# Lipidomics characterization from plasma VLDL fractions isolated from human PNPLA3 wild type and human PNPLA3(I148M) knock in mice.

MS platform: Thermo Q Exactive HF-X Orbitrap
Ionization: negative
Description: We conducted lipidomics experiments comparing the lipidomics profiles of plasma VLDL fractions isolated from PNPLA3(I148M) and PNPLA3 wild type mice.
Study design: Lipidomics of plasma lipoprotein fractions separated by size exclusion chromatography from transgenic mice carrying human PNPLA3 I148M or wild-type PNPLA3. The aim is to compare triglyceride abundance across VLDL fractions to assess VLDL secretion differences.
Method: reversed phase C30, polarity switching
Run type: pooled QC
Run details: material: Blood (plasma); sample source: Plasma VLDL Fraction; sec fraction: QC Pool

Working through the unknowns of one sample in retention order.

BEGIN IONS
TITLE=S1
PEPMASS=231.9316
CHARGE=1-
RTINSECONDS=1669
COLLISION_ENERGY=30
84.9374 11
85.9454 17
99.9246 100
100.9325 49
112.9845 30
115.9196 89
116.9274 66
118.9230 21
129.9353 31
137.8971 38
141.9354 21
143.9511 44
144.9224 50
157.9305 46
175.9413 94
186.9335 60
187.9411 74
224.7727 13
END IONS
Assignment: Likely inorganic or metal-containing ion.

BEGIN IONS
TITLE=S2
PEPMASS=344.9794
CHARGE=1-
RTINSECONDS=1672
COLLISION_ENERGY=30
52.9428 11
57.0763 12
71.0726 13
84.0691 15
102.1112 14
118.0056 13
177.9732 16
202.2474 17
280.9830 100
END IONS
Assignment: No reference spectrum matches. Formula candidates: C9H7N4O7P2- (44% of fragment height).

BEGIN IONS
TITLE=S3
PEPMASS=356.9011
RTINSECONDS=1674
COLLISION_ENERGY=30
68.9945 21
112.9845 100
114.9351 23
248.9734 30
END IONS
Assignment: Likely inorganic or metal-containing ion. The spectrum may be mixed.

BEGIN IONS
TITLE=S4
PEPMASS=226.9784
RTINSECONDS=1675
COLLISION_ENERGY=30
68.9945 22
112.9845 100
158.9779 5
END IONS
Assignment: Likely inorganic or metal-containing ion. This scan alone may not settle the call.

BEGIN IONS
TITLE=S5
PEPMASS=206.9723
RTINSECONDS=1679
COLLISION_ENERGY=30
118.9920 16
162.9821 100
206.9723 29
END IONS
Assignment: Likely inorganic or metal-containing ion. This scan alone may not settle the call.

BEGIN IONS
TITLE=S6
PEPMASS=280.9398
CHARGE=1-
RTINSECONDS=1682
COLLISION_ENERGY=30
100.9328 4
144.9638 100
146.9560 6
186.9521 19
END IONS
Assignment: Likely inorganic or metal-containing ion.

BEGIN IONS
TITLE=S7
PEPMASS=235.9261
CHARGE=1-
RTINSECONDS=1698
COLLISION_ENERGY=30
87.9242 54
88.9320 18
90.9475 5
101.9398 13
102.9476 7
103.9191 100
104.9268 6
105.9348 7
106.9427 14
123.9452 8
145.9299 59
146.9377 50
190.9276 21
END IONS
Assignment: Likely inorganic or metal-containing ion.

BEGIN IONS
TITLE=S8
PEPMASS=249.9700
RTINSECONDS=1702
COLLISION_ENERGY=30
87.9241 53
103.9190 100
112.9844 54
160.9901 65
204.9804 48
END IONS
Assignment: Likely inorganic or metal-containing ion. The spectrum may be mixed.

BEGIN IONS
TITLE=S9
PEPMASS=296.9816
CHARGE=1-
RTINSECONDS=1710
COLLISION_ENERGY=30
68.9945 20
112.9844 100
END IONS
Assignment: Best ion formula, uncertain: C5H4F6NaO6-. This ion alone may not settle the call.
Fragment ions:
- 112.9844 C2F3O2-

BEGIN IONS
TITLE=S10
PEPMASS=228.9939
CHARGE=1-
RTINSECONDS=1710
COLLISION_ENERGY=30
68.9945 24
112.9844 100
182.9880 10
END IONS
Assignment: Best ion formula, uncertain: C4H3F6O4-. This scan alone may not settle the call. The spectrum may be mixed.
Fragment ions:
- 182.9880 C3HF6O2- loss of CH2O2
- 112.9844 C2F3O2-

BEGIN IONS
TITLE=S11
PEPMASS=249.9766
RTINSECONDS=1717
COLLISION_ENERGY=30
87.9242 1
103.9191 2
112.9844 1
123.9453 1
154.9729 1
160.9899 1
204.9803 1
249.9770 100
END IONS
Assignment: Likely inorganic or metal-containing ion.

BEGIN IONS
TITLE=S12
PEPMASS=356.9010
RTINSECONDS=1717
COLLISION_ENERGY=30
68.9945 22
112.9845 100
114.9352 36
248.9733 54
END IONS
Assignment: Likely inorganic or metal-containing ion. The spectrum may be mixed.

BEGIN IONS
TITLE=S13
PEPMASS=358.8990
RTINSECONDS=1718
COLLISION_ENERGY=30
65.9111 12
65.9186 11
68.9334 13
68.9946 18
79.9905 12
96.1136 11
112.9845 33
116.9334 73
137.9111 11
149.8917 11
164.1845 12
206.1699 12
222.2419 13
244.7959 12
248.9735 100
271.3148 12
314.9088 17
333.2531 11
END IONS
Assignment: Likely inorganic or metal-containing ion.

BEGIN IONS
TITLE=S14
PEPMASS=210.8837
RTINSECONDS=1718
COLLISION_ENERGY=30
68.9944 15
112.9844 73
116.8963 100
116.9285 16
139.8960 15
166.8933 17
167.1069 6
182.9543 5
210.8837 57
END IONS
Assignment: Likely inorganic or metal-containing ion.

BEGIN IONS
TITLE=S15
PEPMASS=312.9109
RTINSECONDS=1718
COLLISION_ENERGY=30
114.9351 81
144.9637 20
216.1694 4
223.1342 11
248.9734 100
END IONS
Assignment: Likely inorganic or metal-containing ion.
